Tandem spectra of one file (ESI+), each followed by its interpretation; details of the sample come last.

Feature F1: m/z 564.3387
[72.0820, 119] = C4H10N+
[86.0974, 390] = C5H12N+
[110.0704, 139] = C5H8N3+
[120.0809, 322] = C8H10N+
[129.1023, 355] = C6H13N2O+
[132.1005, 125]
[136.0764, 898] = C8H10NO+
[143.1178, 161] = C7H15N2O+
[157.0982, 194] = C7H13N2O2+
[171.1133, 136] = C8H15N2O2+
[173.1291, 151] = C8H17N2O2+
[201.1248, 262] = C9H17N2O3+
[215.1415, 113] = C13H17N3+•
[227.1013, 251]
[249.1604, 705] = C14H21N2O2+
[250.1613, 134]
[277.1551, 388] = C15H21N2O3+
[292.1531, 999]
[293.1544, 177]
[297.1676, 289] = C11H25N2O7+
[334.1769, 346] = C17H24N3O4+
[374.1745, 169]
Which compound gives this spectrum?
Tentative composition C28H46N5O7+. (p = 0.55). Observed at 3.8 min.

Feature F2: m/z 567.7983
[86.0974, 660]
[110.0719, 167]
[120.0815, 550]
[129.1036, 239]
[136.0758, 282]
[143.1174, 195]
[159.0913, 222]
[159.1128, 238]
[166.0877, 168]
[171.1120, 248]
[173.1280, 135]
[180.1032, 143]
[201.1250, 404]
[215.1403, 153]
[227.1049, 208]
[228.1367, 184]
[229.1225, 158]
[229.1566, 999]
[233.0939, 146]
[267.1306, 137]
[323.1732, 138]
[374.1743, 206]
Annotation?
Low-mass fragments fit 166.0877 C9H12NO2+, 129.1036 C6H13N2O+, 120.0815 C8H10N+, 86.0974 C5H12N+. Often a marker: 120.0815 (phenylalanine immonium), 86.0974 (leucine or isoleucine immonium); isomers are possible. No confident formula. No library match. Observed at 3.8 min.

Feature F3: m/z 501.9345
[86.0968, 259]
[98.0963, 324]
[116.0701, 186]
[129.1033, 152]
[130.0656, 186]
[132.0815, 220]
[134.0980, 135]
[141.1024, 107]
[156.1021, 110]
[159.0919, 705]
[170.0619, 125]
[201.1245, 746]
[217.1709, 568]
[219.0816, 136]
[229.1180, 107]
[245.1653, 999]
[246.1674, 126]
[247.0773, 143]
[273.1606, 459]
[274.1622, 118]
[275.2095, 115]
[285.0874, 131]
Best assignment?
Low-mass fragments fit 159.0919 C10H11N2+, 132.0815 C9H10N+, 130.0656 C9H8N+, 129.1033 C6H13N2O+, 116.0701 C5H10NO2+, 98.0963 C6H12N+, 86.0968 C5H12N+. Often a marker: 159.0919 (tryptophan immonium), 130.0656 (indole methylene), 86.0968 (leucine or isoleucine immonium); isomers are possible. No confident formula. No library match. Observed at 4.5 min.

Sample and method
Source: Mus musculus
Mass spectrometer: maXis
Study design: Fecal metabolomics of mice to study how APE1 protects the digestive tract from DNA damage initiated by bacterial infection. Mouse groups (wild type, heterozygous, and other genotypes) were sampled at several weeks.
Preparation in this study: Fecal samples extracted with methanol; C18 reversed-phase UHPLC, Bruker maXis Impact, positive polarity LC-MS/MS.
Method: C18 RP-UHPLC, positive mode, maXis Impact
Extract: methanol
Material: feces
Project: SEED Mouse Fecal
Keywords: mouse, fecal, SEED
Repository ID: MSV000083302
